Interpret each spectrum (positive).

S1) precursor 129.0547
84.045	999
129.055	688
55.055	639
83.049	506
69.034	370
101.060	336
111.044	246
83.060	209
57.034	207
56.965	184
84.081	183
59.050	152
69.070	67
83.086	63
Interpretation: Mass differences fit CO to 101.060, CH2O2 to 83.049, C2H4O2 to 69.034, C2H2O3 to 55.055. Low-mass fragments fit 84.045 C4H6NO+, 83.060 C4H7N2+, 83.049 C5H7O+, 69.070 C5H9+, 69.034 C4H5O+, 59.050 C3H7O+, 57.034 C3H5O+, 55.055 C4H7+. Often a marker: 84.045 (glutamate or glutamine fragment); isomers are possible. It comes off at 0.7 min.

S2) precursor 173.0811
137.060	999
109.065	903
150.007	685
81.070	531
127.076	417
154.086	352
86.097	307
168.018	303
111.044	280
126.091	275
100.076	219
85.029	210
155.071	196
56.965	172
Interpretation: Mass differences fit H2O to 155.071, 2 H2O to 137.060, CH2O2 to 127.076, CH2O2 + H2O to 109.065. Low-mass fragments fit 155.071 C8H11O3+, 85.029 C4H5O2+, 81.070 C6H9+. It comes off at 0.7 min.

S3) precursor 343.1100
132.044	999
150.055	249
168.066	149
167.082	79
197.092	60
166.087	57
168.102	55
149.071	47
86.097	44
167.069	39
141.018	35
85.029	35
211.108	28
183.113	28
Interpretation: Tentative formulas, best first: C12H20N2NaO8+, score 0.12. It comes off at 0.8 min.

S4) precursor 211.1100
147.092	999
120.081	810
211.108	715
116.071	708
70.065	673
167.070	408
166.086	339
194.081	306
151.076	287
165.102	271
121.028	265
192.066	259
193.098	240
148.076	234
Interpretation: Low-mass fragments fit 147.092 C9H11N2+, 70.065 C4H8N+. Often a marker: 70.065 (proline immonium); isomers are possible. It comes off at 0.8 min.

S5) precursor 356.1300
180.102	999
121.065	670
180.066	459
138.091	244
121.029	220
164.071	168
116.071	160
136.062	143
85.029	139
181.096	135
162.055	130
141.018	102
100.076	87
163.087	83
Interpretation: Low-mass fragments fit 116.071 C5H10NO2+, 85.029 C4H5O2+. It comes off at 0.8 min.

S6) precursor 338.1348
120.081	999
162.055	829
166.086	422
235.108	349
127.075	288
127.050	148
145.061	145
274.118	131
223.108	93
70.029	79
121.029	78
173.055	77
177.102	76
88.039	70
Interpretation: Tentatively Asp-Gly-Phe, NC(CC(=O)O)C(=O)NCC(=O)NC(Cc1ccccc1)C(=O)O or a related isomer (C15H19N3O6, [M+H]+). It comes off at 0.8 min.
Peaks: 70.029: C3H4NO+; 88.039: C3H6NO2+; 120.081: C8H10N+; 121.029: C7H5O2+; 127.050: C5H7N2O2+; 127.075: C7H11O2+; 145.061: C5H9N2O3+ (C10H11NO3 lost); 162.055: C9H8NO2+ (C6H12N2O4 lost); 166.086: C9H12NO2+ (C6H8N2O4 lost); 173.055: C6H9N2O4+ (C9H11NO2 lost); 177.102: C10H13N2O+ (C5H7NO5 lost); 223.108: C11H15N2O3+ (C4H5NO3 lost); 235.108: C12H15N2O3+ (C3H5NO3 lost); 274.118: C14H16N3O3+ (CH2O2 + H2O lost)
Candidates for C15H19N3O6 [M+H]+, with the chance of each: 14% Asp-Gly-Phe, NC(CC(=O)O)C(=O)NCC(=O)NC(Cc1ccccc1)C(=O)O; 3% Gly-Asp-Phe, NCC(=O)NC(CC(=O)O)C(=O)NC(Cc1ccccc1)C(=O)O; 83% other

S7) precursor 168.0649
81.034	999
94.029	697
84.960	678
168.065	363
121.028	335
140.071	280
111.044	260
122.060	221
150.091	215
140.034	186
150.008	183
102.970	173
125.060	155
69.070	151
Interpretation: C8H10NO3+; most likely C8H9NO3 as [M+H]+. No structure assigned. It comes off at 0.8 min.
Peaks: 69.070: C5H9+ (C3HNO3 lost); 81.034: C5H5O+ (C3H5NO2 lost); 94.029: C5H4NO+ (C3H6O2 lost); 111.044: C6H7O2+ (C2H3NO lost); 121.028: C7H5O2+ (CH5NO lost); 122.060: C7H8NO+ (CH2O2 lost); 125.060: C7H9O2+ (HNCO lost); 140.034: C6H6NO3+ (C2H4 lost); 140.071: C7H10NO2+ (CO lost); 168.065: C8H10NO3+ (precursor)

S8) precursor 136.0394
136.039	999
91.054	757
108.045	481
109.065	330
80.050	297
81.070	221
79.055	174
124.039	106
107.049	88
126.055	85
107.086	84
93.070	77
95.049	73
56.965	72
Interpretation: Ion formula C7H6NO2+; adduct and structure open. It comes off at 0.8 min.

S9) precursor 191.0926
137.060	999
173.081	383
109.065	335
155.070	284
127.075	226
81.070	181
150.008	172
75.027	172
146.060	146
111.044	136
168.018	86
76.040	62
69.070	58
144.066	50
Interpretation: C8H15O5+; most likely C8H14O5 as [M+H]+. No structure assigned. It comes off at 0.8 min.
Peaks: 69.070: C5H9+ (C3H6O5 lost); 81.070: C6H9+ (C2H6O5 lost); 109.065: C7H9O+ (CH6O4 lost); 111.044: C6H7O2+ (C2H8O3 lost); 127.075: C7H11O2+ (CH2O2 + H2O lost); 137.060: C8H9O2+ (3 H2O lost); 155.070: C8H11O3+ (2 H2O lost); 173.081: C8H13O4+ (H2O lost)

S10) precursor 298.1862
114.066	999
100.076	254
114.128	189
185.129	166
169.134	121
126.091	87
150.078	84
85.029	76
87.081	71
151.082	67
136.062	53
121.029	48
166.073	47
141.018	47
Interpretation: Low-mass fragments fit 114.128 C7H16N+, 85.029 C4H5O2+. It comes off at 0.8 min.

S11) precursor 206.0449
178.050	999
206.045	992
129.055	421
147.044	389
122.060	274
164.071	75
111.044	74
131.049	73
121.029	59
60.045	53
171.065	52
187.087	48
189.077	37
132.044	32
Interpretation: C10H8NO4+; most likely C10H7NO4 as [M+H]+. No structure assigned. It comes off at 0.8 min.
Peaks: 121.029: C7H5O2+ (C3H3NO2 lost); 122.060: C7H8NO+ (C3O3 lost); 131.049: C9H7O+ (CHNO3 lost); 147.044: C9H7O2+ (CHNO2 lost); 178.050: C9H8NO3+ (CO lost); 206.045: C10H8NO4+ (precursor)
Candidates for C10H7NO4 [M+H]+, with the chance of each: 21% xanthurenic acid, O=C(O)c1cc(O)c2cccc(O)c2n1; 5% (8-hydroxy-4-oxo-1H-quinolin-2-yl) formate, O=COc1cc(=O)c2cccc(O)c2[nH]1; 74% other

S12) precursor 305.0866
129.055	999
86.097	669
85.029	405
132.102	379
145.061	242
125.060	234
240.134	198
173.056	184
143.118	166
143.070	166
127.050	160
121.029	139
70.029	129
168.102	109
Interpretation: Mass differences fit C6H8O6 to 129.055. Low-mass fragments fit 145.061 C5H9N2O3+, 127.050 C5H7N2O2+, 86.097 C5H12N+, 85.029 C4H5O2+, 70.029 C3H4NO+. Often a marker: 86.097 (leucine or isoleucine immonium); isomers are possible. It comes off at 0.8 min.

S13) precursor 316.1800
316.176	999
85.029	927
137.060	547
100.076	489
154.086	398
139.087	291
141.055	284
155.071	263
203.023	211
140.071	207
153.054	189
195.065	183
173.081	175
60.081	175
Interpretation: Low-mass fragments fit 85.029 C4H5O2+, 60.081 C3H10N+. Often a marker: 85.029 (the acylcarnitine marker); isomers are possible. It comes off at 0.8 min.

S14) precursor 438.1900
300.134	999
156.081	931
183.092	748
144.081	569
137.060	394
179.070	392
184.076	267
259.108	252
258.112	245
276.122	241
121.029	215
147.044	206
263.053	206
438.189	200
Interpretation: Low-mass fragments fit 156.081 C11H10N+, 144.081 C10H10N+. Tentative formulas, best first: C17H32N3O8S+, score 0.21. It comes off at 0.9 min.

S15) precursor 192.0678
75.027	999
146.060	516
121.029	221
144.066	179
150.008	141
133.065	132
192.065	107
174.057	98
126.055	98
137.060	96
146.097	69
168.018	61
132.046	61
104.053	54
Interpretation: Tentative composition C10H10NO3+. It comes off at 0.9 min.

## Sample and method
Organism: Homo sapiens
Mass spectrometer: Q Exactive
Sample metadata: extract: methanol; clinical group: healthy; material: urine; method: C18 positive ESI, Q Exactive
Study: Amerindians UrbanizationGradient
